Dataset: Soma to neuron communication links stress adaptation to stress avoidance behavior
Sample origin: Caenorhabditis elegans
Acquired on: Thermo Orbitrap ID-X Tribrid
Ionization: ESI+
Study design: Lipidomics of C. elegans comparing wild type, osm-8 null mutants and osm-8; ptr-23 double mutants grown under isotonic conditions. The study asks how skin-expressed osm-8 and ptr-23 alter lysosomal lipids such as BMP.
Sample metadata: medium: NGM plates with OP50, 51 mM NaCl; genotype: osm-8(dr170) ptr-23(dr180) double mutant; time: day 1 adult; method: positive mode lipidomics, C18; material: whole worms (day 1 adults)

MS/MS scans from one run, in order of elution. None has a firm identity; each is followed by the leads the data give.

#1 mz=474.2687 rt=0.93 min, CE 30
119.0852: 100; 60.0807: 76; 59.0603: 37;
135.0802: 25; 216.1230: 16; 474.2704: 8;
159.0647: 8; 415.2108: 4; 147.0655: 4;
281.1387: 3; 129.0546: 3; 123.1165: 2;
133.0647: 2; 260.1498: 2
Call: By mass alone: 159.0647 C7H11O4+, 135.0802 C9H11O+, 119.0852 C9H11+, 60.0807 C3H10N+, 59.0603 C2H7N2+. Formula candidates: C22H37N5NaO5+ 0.12. The spectrum may be mixed.

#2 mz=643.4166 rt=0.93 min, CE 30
643.4169: 100 C33H59N2O10+ (precursor); 146.1174: 89 C7H16NO2+; 216.1224: 20 C10H18NO4+;
298.2021: 14; 123.1165: 11 C9H15+; 429.2953: 11 C22H41N2O6+;
184.1697: 6 C11H22NO+; 228.1951: 5 C13H26NO2+; 84.0805: 4 C5H10N+;
342.2250: 3; 166.1593: 3; 172.1322: 3;
511.3694: 3; 416.2274: 3; 106.0863: 2;
81.0702: 2; 184.0742: 2; 202.1079: 2;
543.3219: 2; 385.2700: 2
Call: Tentative composition C33H59N2O10+.

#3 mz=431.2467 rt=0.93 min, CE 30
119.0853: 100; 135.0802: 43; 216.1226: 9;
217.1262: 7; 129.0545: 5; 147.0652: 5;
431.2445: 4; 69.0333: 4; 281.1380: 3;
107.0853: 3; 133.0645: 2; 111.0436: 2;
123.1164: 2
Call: The ion is C21H36NO8+. The selected precursor is its M+1 isotope peak.

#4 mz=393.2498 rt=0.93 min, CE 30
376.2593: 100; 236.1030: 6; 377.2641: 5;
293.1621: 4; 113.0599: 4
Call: The ion is C20H33N4O4+. This scan alone may not settle the call. Much of the strong signal is not assigned to this ion. The spectrum may be mixed.

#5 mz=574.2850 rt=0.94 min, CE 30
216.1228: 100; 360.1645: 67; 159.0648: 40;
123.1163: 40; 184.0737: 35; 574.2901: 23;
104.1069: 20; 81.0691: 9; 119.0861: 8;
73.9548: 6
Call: By mass alone: 159.0648 C7H11O4+, 123.1163 C9H15+, 104.1069 C5H14NO+. Commonly read as 104.1069 (choline), though other structures fit.

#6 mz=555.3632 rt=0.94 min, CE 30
225.1111: 100 C12H17O4+; 555.3604: 37 C29H51N2O8+ (precursor); 184.0723: 28 C9H12O4+•;
298.2004: 27 C16H28NO4+; 228.1944: 21 C13H26NO2+; 81.0704: 18 C6H9+;
140.1425: 16 C9H18N+
Call: Tentative composition C29H51N2O8+. This scan alone may not settle the call.

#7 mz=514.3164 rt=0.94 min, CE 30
100.1118: 100 C6H14N+; 119.0855: 31 C9H11+; 415.3062: 4;
364.8510: 4; 215.8799: 4
Call: Tentative composition C30H44NO6+.

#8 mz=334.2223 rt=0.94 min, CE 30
97.0647: 100 C6H9O+; 113.0595: 80 C6H9O2+; 59.0492: 56 C3H7O+;
102.0914: 52 C5H12NO+; 123.1161: 48 C9H15+; 101.0591: 47 C5H9O2+;
131.0705: 45 C6H11O3+; 69.0701: 41 C5H9+; 115.0748: 37 C6H11O2+;
111.0799: 37 C7H11O+; 109.0640: 36 C7H9O+; 95.0852: 36 C7H11+;
216.1847: 35
Call: Tentative composition C16H32NO6+. The spectrum may be mixed.

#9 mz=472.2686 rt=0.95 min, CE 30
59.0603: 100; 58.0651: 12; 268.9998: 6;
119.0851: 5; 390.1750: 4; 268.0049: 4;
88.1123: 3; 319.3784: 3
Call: By mass alone: 59.0603 C2H7N2+, 58.0651 C3H8N+.

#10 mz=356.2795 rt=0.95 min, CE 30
88.1122: 100 C5H14N+; 102.1275: 63 C6H16N+; 118.8514: 56;
74.0970: 52 C4H12N+; 115.0626: 52
Call: Tentative composition C20H38NO4+. The spectrum may be mixed.

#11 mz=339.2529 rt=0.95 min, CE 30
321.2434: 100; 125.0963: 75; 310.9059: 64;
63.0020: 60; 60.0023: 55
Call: The ion is C20H35O4+. Much of the strong signal is not assigned to this ion.

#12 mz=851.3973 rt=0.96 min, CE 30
437.1933: 100 C24H30NaO6+; 438.1964: 6; 184.0733: 3
Call: Tentative composition C48H60NaO12+.

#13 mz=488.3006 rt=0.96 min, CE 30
74.0963: 100 C4H12N+; 119.0856: 7 C9H11+; 135.0797: 2;
268.9987: 2
Call: Tentative composition C28H42NO6+. This scan alone may not settle the call.

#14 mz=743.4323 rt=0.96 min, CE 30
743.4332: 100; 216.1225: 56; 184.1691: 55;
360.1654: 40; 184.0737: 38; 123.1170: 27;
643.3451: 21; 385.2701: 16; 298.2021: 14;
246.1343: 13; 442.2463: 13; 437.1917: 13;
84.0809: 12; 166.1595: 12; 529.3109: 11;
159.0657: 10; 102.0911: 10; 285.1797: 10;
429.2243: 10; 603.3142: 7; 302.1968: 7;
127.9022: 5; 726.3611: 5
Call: By mass alone: 123.1170 C9H15+, 102.0911 C5H12NO+, 84.0809 C5H10N+. Commonly read as 84.0809 (lysine or pipecolate immonium), though other structures fit.

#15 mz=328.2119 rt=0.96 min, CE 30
246.1339: 100 C11H20NO5+ (loss of C6H10); 85.0284: 85 C4H5O2+; 88.1121: 69 C5H14N+
Call: Tentative composition C17H30NO5+. The spectrum may be mixed.

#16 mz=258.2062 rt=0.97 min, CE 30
258.2062: 100 C14H28NO3+ (precursor); 127.1112: 75 C8H15O+; 113.0596: 71 C6H9O2+;
240.1969: 65; 111.0805: 48 C7H11O+; 129.0910: 44 C7H13O2+;
223.1696: 43 C14H23O2+ (loss of H2O + NH3); 113.0953: 42 C7H13O+; 241.1796: 39 C14H25O3+ (loss of NH3);
228.2518: 38; 135.0203: 38; 177.8969: 37;
64.9468: 34
Call: Tentative composition C14H28NO3+.

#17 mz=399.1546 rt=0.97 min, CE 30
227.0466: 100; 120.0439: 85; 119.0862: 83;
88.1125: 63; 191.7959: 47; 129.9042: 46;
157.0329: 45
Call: The ion is C21H23N2O6+. This scan alone may not settle the call. The spectrum may be mixed.

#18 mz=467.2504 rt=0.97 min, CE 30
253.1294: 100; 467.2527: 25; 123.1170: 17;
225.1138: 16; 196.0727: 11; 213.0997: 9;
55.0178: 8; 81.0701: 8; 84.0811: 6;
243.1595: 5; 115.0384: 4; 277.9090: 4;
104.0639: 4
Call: By mass alone: 123.1170 C9H15+, 81.0701 C6H9+, 55.0178 C3H3O+.

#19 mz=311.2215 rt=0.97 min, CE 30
155.1067: 100 C9H15O2+; 95.0853: 87 C7H11+; 109.1009: 80 C8H13+;
90.9449: 76
Call: Tentative composition C18H31O4+. The spectrum may be mixed.
